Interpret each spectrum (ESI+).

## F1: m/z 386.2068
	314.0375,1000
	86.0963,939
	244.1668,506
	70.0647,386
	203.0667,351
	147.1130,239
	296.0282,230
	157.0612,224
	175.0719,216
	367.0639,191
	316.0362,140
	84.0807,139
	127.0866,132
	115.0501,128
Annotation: By mass alone: 147.1130 C6H15N2O2+, 127.0866 C6H11N2O+, 115.0501 C4H7N2O2+, 86.0963 C5H12N+, 84.0807 C5H10N+, 70.0647 C4H8N+. Eluted at 71 s.

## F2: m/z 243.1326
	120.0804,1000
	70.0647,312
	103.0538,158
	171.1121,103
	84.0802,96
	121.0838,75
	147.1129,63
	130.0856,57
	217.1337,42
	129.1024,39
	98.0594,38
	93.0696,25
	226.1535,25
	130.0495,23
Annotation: C11H19N2O4+; most likely C11H18N2O4 as [M+H]+. No structure assigned. Eluted at 119 s.
Structure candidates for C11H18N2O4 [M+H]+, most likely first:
- 0.13 CC(C)CC1NC(=O)C(CCC(=O)O)NC1=O
- 0.87 something else
Assigned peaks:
- 70.0647 = C4H8N+
- 84.0802 = C5H10N+
- 103.0538 = C8H7+
- 120.0804 = C8H10N+
- 130.0856 = C6H12NO2+
- 147.1129 = C6H15N2O2+ (C5H4O2 lost)
- 171.1121 = C8H15N2O2+ (C3H4O2 lost)

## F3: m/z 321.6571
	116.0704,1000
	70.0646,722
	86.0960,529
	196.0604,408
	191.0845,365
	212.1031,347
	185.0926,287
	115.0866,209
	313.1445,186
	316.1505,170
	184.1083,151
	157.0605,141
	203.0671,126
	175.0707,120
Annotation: By mass alone: 116.0704 C5H10NO2+, 115.0866 C5H11N2O+, 86.0960 C5H12N+, 70.0646 C4H8N+. Eluted at 225 s.

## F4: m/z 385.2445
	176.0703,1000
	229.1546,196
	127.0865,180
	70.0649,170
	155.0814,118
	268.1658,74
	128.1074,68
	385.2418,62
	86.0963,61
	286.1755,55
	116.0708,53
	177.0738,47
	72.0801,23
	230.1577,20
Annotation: Tentative composition C18H33N4O5+. Another ion of the same compound would help confirm this. Eluted at 231 s.
Assigned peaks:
- 70.0649 = C4H8N+
- 86.0963 = C5H12N+
- 116.0708 = C5H10NO2+
- 127.0865 = C6H11N2O+
- 128.1074 = C7H14NO+
- 155.0814 = C7H11N2O2+
- 176.0703 = C10H10NO2+
- 229.1546 = C11H21N2O3+
- 268.1658 = C13H22N3O3+
- 286.1755 = C13H24N3O4+ (C5H9NO lost)
- 385.2418 = C18H33N4O5+ precursor

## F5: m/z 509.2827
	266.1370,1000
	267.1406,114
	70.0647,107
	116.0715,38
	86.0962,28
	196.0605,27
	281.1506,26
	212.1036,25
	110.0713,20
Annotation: Likely 3-hydroxy-C8-homoserine lactone, CCCCCC(O)CC(=O)NC1CCOC1=O or a close isomer (C12H21NO4, [2M+Na]+). Likely class: Carboxylic acids and derivatives. Another ion of the same compound would help confirm this. Eluted at 321 s.
Assigned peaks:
- 70.0647 = C4H8N+
- 266.1370 = C12H21NNaO4+

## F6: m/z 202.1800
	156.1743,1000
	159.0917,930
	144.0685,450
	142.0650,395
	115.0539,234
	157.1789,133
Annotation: C11H24NO2+; most likely C11H23NO2 as [M+H]+. No structure assigned. Eluted at 407 s.

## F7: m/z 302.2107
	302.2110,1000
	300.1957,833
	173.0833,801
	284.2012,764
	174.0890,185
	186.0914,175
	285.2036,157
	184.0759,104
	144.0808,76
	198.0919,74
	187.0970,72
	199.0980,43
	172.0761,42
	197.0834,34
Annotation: C19H28NO2+; most likely C19H27NO2 as [M+H]+. No structure assigned. Likely class: Quinolines and derivatives. Eluted at 557 s.
Structure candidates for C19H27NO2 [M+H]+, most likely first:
- 0.26 CCCCCCCCCc1c(C)c(O)c2ccccc2[n+]1[O-]
- 0.04 Cc1c(CCCCCCCCCO)[nH]c2ccccc2c1=O (in silico)
- 0.70 something else
Assigned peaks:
- 144.0808 = C10H10N+
- 172.0761 = C11H10NO+
- 173.0833 = C11H11NO+•
- 186.0914 = C12H12NO+
- 284.2012 = C19H26NO+ (H2O lost)
- 302.2110 = C19H28NO2+ precursor

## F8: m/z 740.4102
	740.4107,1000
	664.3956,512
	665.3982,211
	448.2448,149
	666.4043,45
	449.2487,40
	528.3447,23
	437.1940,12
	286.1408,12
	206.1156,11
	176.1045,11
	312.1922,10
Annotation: Formula candidates: C36H64NNaO11P+ (100% of fragment height). Eluted at 584 s.

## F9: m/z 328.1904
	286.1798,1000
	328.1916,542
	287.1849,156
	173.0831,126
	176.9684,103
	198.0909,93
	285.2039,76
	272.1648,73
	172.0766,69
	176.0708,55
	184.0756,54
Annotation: Tentative composition C20H26NO3+. Eluted at 697 s.
Assigned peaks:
- 173.0831 = C11H11NO+•
- 176.0708 = C10H10NO2+
- 184.0756 = C12H10NO+
- 198.0909 = C13H12NO+
- 272.1648 = C17H22NO2+ (C3H4O lost)
- 286.1798 = C18H24NO2+ (C2H2O lost)
- 328.1916 = C20H26NO3+ precursor

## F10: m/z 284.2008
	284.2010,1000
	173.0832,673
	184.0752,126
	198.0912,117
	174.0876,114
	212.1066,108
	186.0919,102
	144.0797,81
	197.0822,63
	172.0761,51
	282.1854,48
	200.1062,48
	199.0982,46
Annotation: Tentatively 3-methyl-2-[(E)-non-2-enyl]-1H-quinolin-4-one, CCCCCCC=CCc1[nH]c2ccccc2c(=O)c1C (C19H25NO, [M+H]+). Likely class: Quinolines and derivatives. Eluted at 926 s.
Structure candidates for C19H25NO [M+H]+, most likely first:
- 0.61 3-methyl-2-[(E)-non-2-enyl]-1H-quinolin-4-one, CCCCCCC=CCc1[nH]c2ccccc2c(=O)c1C
- 0.06 2-methyl-3-[(Z)-non-2-enyl]-1H-quinolin-4-one, CCCCCCC=CCc1c(C)[nH]c2ccccc2c1=O
- 0.33 something else
Assigned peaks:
- 144.0797 = C10H10N+
- 172.0761 = C11H10NO+
- 173.0832 = C11H11NO+•
- 184.0752 = C12H10NO+
- 186.0919 = C12H12NO+ (C7H14 lost)
- 198.0912 = C13H12NO+ (C6H14 lost)
- 200.1062 = C13H14NO+ (C6H12 lost)
- 212.1066 = C14H14NO+ (C5H12 lost)
- 284.2010 = C19H26NO+ precursor

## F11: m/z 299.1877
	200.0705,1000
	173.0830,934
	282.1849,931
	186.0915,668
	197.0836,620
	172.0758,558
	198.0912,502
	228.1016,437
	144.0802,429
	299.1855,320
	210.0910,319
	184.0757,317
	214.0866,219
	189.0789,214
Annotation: Likely calcium adduct ion: CaC13H29N3O2+. Eluted at 928 s.

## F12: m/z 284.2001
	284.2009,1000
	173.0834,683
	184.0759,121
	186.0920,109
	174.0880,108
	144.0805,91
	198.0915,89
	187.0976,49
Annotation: Tentatively 3-methyl-2-[(E)-non-2-enyl]-1H-quinolin-4-one, CCCCCCC=CCc1[nH]c2ccccc2c(=O)c1C (C19H25NO, [M+H]+). Likely class: Quinolines and derivatives. Eluted at 983 s.
Structure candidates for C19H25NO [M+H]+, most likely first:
- 0.62 3-methyl-2-[(E)-non-2-enyl]-1H-quinolin-4-one, CCCCCCC=CCc1[nH]c2ccccc2c(=O)c1C
- 0.06 2-methyl-3-[(Z)-non-2-enyl]-1H-quinolin-4-one, CCCCCCC=CCc1c(C)[nH]c2ccccc2c1=O
- 0.32 something else
Assigned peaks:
- 144.0805 = C10H10N+
- 173.0834 = C11H11NO+•
- 184.0759 = C12H10NO+
- 186.0920 = C12H12NO+ (C7H14 lost)
- 198.0915 = C13H12NO+ (C6H14 lost)
- 284.2009 = C19H26NO+ precursor

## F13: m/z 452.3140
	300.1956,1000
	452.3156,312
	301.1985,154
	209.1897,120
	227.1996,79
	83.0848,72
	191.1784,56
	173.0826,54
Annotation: C29H42NO3+; most likely C29H41NO3 as [M+H]+. No structure assigned. Likely class: Pyridines and derivatives. Eluted at 1048 s.
Structure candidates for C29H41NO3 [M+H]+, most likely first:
- 0.11 CCCCCCCC=CC(=O)Oc1ccc(-c2ccc(CCCCCOCCC)cc2)nc1
- 0.03 CCCCCCC=CCC(=O)Oc1ccc(-c2ccc(CCCCCOCCC)cc2)nc1
- 0.86 something else
Assigned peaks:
- 83.0848 = C6H11+
- 191.1784 = C14H23+
- 209.1897 = C14H25O+
- 227.1996 = C14H27O2+
- 300.1956 = C19H26NO2+
- 452.3156 = C29H42NO3+ precursor

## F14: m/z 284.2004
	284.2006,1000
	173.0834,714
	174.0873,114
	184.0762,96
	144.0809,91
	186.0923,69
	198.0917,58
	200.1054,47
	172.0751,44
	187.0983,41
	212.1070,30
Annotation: Tentatively 3-methyl-2-[(E)-non-2-enyl]-1H-quinolin-4-one, CCCCCCC=CCc1[nH]c2ccccc2c(=O)c1C (C19H25NO, [M+H]+). Likely class: Quinolines and derivatives. Eluted at 1122 s.
Structure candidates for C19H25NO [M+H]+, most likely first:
- 0.62 3-methyl-2-[(E)-non-2-enyl]-1H-quinolin-4-one, CCCCCCC=CCc1[nH]c2ccccc2c(=O)c1C
- 0.06 2-methyl-3-[(Z)-non-2-enyl]-1H-quinolin-4-one, CCCCCCC=CCc1c(C)[nH]c2ccccc2c1=O
- 0.32 something else
Assigned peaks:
- 144.0809 = C10H10N+
- 172.0751 = C11H10NO+
- 173.0834 = C11H11NO+•
- 184.0762 = C12H10NO+
- 198.0917 = C13H12NO+ (C6H14 lost)
- 212.1070 = C14H14NO+ (C5H12 lost)
- 284.2006 = C19H26NO+ precursor

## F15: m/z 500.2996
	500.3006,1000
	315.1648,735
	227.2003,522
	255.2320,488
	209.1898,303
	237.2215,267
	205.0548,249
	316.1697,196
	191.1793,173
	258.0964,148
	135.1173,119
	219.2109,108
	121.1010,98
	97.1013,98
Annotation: By mass alone: 135.1173 C10H15+, 121.1010 C9H13+, 97.1013 C7H13+. Eluted at 1123 s.

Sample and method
Organism: Burkholderia thailandensis
Mass spectrometer: impact II
Preparation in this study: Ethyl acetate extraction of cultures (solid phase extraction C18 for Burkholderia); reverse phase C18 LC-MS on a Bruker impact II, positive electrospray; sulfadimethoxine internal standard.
Material: bacterial culture extract
Keywords: microbeMAAST, Burkholderia, Virbrio
